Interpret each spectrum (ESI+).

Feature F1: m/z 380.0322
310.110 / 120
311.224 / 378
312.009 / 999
Likely inorganic or metal-containing ion. A better scan would help confirm this. Confidence 0.78. Elutes at 680 s. CE 35.

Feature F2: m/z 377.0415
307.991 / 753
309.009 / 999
Likely inorganic or metal-containing ion. A better scan would help confirm this. Confidence 0.78. Elutes at 621 s. CE 35.

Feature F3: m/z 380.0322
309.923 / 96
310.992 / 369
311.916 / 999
Likely inorganic or metal-containing ion. A better scan would help confirm this. Confidence 0.78. Elutes at 637 s. CE 35.

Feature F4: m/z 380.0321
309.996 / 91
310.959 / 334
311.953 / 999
Likely inorganic or metal-containing ion. Confidence 0.80. Elutes at 621 s. CE 35.

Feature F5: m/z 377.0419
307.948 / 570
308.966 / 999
Likely inorganic or metal-containing ion. Confidence 0.80. Elutes at 623 s. CE 35.

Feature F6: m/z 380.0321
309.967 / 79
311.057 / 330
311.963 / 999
Likely inorganic or metal-containing ion. A better scan would help confirm this. Confidence 0.78. Elutes at 685 s. CE 35.

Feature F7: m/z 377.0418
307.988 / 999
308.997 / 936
Likely inorganic or metal-containing ion. A better scan would help confirm this. Confidence 0.78. Elutes at 625 s. CE 35.

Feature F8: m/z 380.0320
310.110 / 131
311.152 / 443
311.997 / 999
Likely inorganic or metal-containing ion. A better scan would help confirm this. Confidence 0.78. Elutes at 644 s. CE 35.

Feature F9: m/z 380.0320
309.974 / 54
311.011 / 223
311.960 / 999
Likely inorganic or metal-containing ion. A better scan would help confirm this. Confidence 0.78. Elutes at 676 s. CE 35.

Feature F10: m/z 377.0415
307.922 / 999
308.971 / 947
Likely inorganic or metal-containing ion. A better scan would help confirm this. Confidence 0.78. Elutes at 628 s. CE 35.

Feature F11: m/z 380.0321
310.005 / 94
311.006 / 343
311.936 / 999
Likely inorganic or metal-containing ion. A better scan would help confirm this. Confidence 0.78. Elutes at 629 s. CE 35.

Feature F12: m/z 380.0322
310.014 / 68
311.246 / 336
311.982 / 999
Likely inorganic or metal-containing ion. A better scan would help confirm this. Confidence 0.78. Elutes at 694 s. CE 35.

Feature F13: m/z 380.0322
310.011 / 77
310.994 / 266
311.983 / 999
Likely inorganic or metal-containing ion. A better scan would help confirm this. Confidence 0.78. Elutes at 698 s. CE 35.

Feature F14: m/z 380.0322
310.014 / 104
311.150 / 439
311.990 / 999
Likely inorganic or metal-containing ion. A better scan would help confirm this. Confidence 0.78. Elutes at 625 s. CE 35.

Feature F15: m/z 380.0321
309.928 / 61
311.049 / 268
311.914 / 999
Likely inorganic or metal-containing ion. A better scan would help confirm this. Confidence 0.78. Elutes at 649 s. CE 35.

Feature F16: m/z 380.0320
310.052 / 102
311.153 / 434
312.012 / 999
Likely inorganic or metal-containing ion. A better scan would help confirm this. Confidence 0.78. Elutes at 643 s. CE 35.

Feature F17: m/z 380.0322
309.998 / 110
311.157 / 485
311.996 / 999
Likely inorganic or metal-containing ion. A better scan would help confirm this. Confidence 0.78. Elutes at 689 s. CE 35.

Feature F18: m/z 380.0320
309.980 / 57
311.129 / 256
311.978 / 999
Likely inorganic or metal-containing ion. A better scan would help confirm this. Confidence 0.78. Elutes at 635 s. CE 35.

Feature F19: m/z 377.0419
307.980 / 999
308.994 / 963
Likely inorganic or metal-containing ion. A better scan would help confirm this. Confidence 0.78. Elutes at 630 s. CE 35.

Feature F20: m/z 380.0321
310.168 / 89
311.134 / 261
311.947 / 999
Likely inorganic or metal-containing ion. A better scan would help confirm this. Confidence 0.78. Elutes at 627 s. CE 35.

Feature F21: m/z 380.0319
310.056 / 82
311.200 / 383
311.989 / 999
Likely inorganic or metal-containing ion. A better scan would help confirm this. Confidence 0.78. Elutes at 631 s. CE 35.

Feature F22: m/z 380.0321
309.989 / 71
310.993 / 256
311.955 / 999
Likely inorganic or metal-containing ion. A better scan would help confirm this. Confidence 0.78. Elutes at 633 s. CE 35.

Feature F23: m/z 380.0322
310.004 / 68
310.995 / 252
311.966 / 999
Likely inorganic or metal-containing ion. A better scan would help confirm this. Confidence 0.78. Elutes at 678 s. CE 35.

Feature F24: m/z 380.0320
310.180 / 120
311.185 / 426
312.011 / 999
Likely inorganic or metal-containing ion. A better scan would help confirm this. Confidence 0.78. Elutes at 683 s. CE 35.

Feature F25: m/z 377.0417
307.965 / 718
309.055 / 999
Likely inorganic or metal-containing ion. A better scan would help confirm this. Confidence 0.78. Elutes at 633 s. CE 35.

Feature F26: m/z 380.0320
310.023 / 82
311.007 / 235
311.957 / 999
Likely inorganic or metal-containing ion. A better scan would help confirm this. Confidence 0.78. Elutes at 647 s. CE 35.

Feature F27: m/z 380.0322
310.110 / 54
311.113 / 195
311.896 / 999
Likely inorganic or metal-containing ion. A better scan would help confirm this. Confidence 0.78. Elutes at 623 s. CE 35.

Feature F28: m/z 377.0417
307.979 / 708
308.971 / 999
Likely inorganic or metal-containing ion. A better scan would help confirm this. Confidence 0.78. Elutes at 619 s. CE 35.

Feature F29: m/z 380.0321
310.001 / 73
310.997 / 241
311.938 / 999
Likely inorganic or metal-containing ion. A better scan would help confirm this. Confidence 0.78. Elutes at 691 s. CE 35.

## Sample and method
Source given for the study: Spinacia oleracea
Instrument: LTQ-FT (Thermo Fisher Scientific)
Sample metadata: organism: Spinacia oleracea; cultivar: Wasesaradaakari; treatment: no film; tissue: leaf
